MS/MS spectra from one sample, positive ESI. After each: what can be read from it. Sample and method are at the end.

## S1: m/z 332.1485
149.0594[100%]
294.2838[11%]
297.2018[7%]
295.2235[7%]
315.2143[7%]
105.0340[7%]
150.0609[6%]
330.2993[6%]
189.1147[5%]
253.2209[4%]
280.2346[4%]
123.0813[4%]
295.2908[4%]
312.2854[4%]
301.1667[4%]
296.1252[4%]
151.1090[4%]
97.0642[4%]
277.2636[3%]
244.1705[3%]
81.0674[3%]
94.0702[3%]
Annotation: Best ion formula, uncertain: C18H22NO5+. Observed at 313 s.
Peak formulas, by exact mass: 149.0594 = C9H9O2+; 123.0813 = C8H11O+; 105.0340 = C7H5O+

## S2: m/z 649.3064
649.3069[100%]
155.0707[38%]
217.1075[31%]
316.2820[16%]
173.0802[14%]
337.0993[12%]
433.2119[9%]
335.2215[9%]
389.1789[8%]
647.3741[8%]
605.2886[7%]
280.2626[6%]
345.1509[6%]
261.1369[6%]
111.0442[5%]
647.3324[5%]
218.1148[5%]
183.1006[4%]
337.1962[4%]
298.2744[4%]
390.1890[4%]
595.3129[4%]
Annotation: Best ion formula, uncertain: C30H49O15+. Another ion of the same compound would help confirm this. Observed at 302 s.
Peak formulas, by exact mass: 649.3069 = precursor; 389.1789 = C18H29O9+; 345.1509 = C23H21O3+; 337.1962 = C26H25+; 335.2215 = C20H31O4+; 217.1075 = C10H17O5+; 183.1006 = C10H15O3+; 173.0802 = C8H13O4+; 155.0707 = C8H11O3+; 111.0442 = C6H7O2+

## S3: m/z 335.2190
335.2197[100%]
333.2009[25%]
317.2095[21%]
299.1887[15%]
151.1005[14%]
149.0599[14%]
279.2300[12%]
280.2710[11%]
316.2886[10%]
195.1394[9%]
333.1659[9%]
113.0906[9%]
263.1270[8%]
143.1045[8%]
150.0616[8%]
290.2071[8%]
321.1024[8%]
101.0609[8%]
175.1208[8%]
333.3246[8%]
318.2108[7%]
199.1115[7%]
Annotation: Best ion formula, uncertain: C20H31O4+. This scan alone may not settle the call. Observed at 302 s.

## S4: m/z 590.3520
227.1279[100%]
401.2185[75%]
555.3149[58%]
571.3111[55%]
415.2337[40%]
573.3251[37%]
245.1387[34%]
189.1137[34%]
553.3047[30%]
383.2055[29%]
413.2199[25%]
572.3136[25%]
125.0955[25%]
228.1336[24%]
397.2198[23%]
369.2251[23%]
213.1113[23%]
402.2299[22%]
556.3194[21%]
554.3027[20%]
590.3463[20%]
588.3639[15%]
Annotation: Best ion formula, uncertain: C29H52NO11+. Observed at 314 s.
Peak formulas, by exact mass: 590.3463 = precursor; 573.3251 = C29H49O11+; 555.3149 = C29H47O10+; 415.2337 = C21H35O8+; 413.2199 = C21H33O8+; 401.2185 = C20H33O8+; 397.2198 = C21H33O7+; 383.2055 = C20H31O7+; 369.2251 = C20H33O6+; 245.1387 = C12H21O5+; 227.1279 = C12H19O4+; 213.1113 = C11H17O4+; 189.1137 = C12H15NO+•; 125.0955 = C8H13O+

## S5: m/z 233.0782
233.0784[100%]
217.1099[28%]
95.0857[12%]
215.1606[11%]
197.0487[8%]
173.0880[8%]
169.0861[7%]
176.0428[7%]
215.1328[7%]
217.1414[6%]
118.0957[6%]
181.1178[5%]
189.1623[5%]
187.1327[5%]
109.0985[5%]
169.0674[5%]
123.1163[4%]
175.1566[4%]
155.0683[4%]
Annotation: Best ion formula, uncertain: C11H14NaO4+. This scan alone may not settle the call. Observed at 303 s.

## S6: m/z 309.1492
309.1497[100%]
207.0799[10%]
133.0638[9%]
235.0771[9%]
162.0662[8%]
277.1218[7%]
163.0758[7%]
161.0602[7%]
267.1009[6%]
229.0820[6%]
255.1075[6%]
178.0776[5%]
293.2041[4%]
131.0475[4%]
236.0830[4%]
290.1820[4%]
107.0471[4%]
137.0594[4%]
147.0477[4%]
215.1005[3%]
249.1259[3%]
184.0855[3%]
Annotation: Best ion formula, uncertain: C20H21O3+. Observed at 299 s.
Peak formulas, by exact mass: 309.1497 = precursor; 277.1218 = C19H17O2+; 267.1009 = C17H15O3+; 249.1259 = C18H17O+; 236.0830 = C16H12O2+•; 235.0771 = C16H11O2+; 207.0799 = C15H11O+; 178.0776 = C14H10+•; 163.0758 = C10H11O2+; 162.0662 = C10H10O2+•; 161.0602 = C10H9O2+; 137.0594 = C8H9O2+; 133.0638 = C9H9O+

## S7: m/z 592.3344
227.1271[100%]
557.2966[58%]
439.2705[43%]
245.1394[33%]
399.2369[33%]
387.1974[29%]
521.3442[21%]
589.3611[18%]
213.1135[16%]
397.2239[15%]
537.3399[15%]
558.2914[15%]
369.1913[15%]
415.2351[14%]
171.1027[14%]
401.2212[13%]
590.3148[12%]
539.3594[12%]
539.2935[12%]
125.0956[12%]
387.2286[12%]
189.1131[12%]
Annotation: Best ion formula, uncertain: C28H50NO12+. Observed at 306 s.
Peak formulas, by exact mass: 558.2914 = C27H44NO11+; 557.2966 = C28H45O11+; 439.2705 = C24H39O7+; 415.2351 = C21H35O8+; 399.2369 = C21H35O7+; 397.2239 = C21H33O7+; 369.1913 = C19H29O7+; 245.1394 = C12H21O5+; 227.1271 = C12H19O4+; 213.1135 = C11H17O4+; 189.1131 = C9H17O4+; 171.1027 = C9H15O3+; 125.0956 = C8H13O+

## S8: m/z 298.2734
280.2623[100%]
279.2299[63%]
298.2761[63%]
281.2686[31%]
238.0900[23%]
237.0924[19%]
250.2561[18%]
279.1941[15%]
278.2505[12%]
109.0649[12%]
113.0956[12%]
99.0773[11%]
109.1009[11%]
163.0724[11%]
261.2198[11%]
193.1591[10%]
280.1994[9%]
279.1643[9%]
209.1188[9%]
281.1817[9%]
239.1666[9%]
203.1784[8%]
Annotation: The ion is C18H36NO2+. Observed at 303 s.

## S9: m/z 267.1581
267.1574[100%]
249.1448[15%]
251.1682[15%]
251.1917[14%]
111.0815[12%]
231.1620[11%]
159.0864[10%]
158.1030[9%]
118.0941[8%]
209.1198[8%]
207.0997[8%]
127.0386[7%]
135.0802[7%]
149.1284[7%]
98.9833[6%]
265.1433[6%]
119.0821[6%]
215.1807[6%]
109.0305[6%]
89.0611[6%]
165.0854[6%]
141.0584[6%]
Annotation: Best ion formula, uncertain: C15H23O4+. Observed at 308 s.

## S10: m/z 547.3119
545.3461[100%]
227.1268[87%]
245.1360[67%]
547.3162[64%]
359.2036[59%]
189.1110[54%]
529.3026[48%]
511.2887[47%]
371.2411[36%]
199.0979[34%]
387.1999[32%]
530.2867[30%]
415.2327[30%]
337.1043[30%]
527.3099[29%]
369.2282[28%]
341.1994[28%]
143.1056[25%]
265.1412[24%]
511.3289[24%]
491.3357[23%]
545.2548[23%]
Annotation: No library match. No confident formula. Precursor loses NH3 to 530.2867, H2O to 529.3026, 2 H2O to 511.2887. Observed at 301 s.

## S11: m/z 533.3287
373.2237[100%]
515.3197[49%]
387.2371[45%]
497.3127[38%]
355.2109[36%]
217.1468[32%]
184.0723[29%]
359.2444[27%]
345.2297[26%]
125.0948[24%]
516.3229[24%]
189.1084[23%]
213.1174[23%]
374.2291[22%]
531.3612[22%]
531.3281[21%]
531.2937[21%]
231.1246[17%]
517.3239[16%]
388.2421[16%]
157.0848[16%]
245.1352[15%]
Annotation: Ion C27H49O10+, likely [M+H]+ of C27H48O10; structure open. This scan alone may not settle the call. Observed at 303 s.
Peak formulas, by exact mass: 515.3197 = C27H47O9+; 497.3127 = C27H45O8+; 387.2371 = C20H35O7+; 373.2237 = C19H33O7+; 359.2444 = C19H35O6+; 355.2109 = C19H31O6+; 345.2297 = C18H33O6+; 184.0723 = C9H12O4+•; 157.0848 = C8H13O3+

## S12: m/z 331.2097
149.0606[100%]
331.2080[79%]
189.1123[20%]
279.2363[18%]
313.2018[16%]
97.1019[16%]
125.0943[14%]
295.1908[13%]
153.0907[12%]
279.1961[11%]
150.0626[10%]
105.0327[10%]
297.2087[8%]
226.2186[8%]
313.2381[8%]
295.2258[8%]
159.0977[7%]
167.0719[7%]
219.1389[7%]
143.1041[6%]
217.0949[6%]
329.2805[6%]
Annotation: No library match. Ranked ion formulas (unconfirmed): C17H31O6+ 0.81. Top candidate: [M+H]+ of C17H30O6. Assuming C17H31O6+: main product ions: 313.2018 C17H29O5+, 295.1908 C17H27O4+, 219.1389 C14H19O2+, 189.1123 C9H17O4+, 153.0907 C9H13O2+, 149.0606 C9H9O2+, 105.0327 C7H5O+, 97.1019 C7H13+. Observed at 296 s.

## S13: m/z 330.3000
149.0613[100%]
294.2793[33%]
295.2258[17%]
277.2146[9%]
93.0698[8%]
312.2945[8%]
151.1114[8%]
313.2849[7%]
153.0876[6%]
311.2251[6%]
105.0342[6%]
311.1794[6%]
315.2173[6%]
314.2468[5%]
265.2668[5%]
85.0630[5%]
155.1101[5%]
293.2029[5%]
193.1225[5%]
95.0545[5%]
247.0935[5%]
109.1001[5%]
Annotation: Ion C19H40NO3+, likely [M+H]+ of C19H39NO3; structure open. Some main peaks are unassigned, so the spectrum may be mixed. Observed at 315 s.

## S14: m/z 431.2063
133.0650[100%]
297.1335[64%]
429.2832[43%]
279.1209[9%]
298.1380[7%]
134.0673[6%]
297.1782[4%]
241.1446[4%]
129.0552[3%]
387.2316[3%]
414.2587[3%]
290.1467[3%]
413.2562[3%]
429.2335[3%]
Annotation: Best ion formula, uncertain: C24H31O7+. This scan alone may not settle the call. Observed at 308 s.
Peak formulas, by exact mass: 297.1335 = C15H21O6+; 279.1209 = C15H19O5+; 133.0650 = C9H9O+

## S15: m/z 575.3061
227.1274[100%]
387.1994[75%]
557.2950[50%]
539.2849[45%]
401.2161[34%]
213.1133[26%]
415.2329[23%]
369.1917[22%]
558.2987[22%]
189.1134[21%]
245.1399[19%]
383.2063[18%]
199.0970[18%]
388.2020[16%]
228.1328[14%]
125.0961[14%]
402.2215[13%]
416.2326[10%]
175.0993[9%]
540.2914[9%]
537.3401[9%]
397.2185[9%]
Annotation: Best ion formula, uncertain: C28H47O12+. Observed at 306 s.
Peak formulas, by exact mass: 557.2950 = C28H45O11+; 539.2849 = C28H43O10+; 415.2329 = C21H35O8+; 401.2161 = C20H33O8+; 387.1994 = C19H31O8+; 383.2063 = C20H31O7+; 369.1917 = C19H29O7+; 245.1399 = C12H21O5+; 227.1274 = C12H19O4+; 213.1133 = C11H17O4+; 199.0970 = C10H15O4+; 189.1134 = C9H17O4+; 125.0961 = C8H13O+

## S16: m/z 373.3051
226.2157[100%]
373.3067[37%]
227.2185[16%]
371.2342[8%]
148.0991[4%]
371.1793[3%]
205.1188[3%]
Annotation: [M+H]+ of C20H40N2O4; a weak lead is CCCCCCCCCCCCCC(=O)NCCN(CCO)CC(=O)O or something close to it. Likely class: Carboxylic acids and derivatives. This scan alone may not settle the call. Observed at 311 s.
Chance of each structure for C20H40N2O4 [M+H]+: CCCCCCCCCCCCCC(=O)NCCN(CCO)CC(=O)O: 0.56; other: 0.44
Peak formulas, by exact mass: 373.3067 = precursor; 226.2157 = C14H28NO+

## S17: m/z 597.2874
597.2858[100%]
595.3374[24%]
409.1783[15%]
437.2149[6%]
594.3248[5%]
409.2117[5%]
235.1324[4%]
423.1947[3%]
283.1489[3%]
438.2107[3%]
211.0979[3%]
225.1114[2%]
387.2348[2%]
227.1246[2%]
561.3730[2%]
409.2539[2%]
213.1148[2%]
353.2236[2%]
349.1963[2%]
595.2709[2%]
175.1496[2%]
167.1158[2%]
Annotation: The ion is C28H46NaO12+. Another ion of the same compound would help confirm this. Observed at 306 s.

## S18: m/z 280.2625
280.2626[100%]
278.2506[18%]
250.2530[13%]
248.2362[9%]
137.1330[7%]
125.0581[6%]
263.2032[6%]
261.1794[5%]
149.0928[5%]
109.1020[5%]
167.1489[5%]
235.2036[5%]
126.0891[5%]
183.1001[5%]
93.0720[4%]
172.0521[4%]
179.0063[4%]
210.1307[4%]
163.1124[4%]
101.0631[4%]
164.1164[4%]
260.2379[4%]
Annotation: Ion C18H34NO+, likely [M+H]+ of C18H33NO; structure open. Observed at 303 s.

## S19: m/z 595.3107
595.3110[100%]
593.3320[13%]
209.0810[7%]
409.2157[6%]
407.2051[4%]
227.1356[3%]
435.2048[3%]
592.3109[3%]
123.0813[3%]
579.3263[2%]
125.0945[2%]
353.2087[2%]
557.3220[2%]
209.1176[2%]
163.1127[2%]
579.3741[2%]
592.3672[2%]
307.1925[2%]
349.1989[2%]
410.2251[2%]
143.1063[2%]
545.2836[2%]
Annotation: Best ion formula, uncertain: C29H48NaO11+. Another ion of the same compound would help confirm this. Observed at 314 s.

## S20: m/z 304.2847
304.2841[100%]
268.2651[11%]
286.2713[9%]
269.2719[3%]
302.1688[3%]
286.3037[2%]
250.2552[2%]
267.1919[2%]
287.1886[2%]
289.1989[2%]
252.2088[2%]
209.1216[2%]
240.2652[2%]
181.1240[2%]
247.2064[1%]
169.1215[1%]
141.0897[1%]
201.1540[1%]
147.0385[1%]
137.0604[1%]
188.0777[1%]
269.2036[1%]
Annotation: The ion is C17H38NO3+. Observed at 312 s.

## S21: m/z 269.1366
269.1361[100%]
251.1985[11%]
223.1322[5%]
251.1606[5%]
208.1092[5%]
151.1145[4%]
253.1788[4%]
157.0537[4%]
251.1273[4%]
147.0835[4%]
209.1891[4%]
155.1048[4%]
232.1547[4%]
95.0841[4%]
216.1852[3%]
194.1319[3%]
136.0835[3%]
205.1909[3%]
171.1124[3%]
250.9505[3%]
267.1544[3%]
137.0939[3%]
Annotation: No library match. No confident formula. Precursor loses H2O to 251.1273, CH2O2 to 223.1322, C5H8O4 to 137.0939. Observed at 299 s.

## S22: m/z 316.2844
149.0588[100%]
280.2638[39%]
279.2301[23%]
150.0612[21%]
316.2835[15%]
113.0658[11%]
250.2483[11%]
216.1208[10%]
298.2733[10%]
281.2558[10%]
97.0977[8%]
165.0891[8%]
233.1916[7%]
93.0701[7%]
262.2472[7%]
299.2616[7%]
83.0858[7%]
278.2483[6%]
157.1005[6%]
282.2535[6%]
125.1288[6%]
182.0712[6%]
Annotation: The ion is C18H38NO3+. Observed at 313 s.

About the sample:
Source given for the study: Homo sapiens
Acquired on: maXis
Preparation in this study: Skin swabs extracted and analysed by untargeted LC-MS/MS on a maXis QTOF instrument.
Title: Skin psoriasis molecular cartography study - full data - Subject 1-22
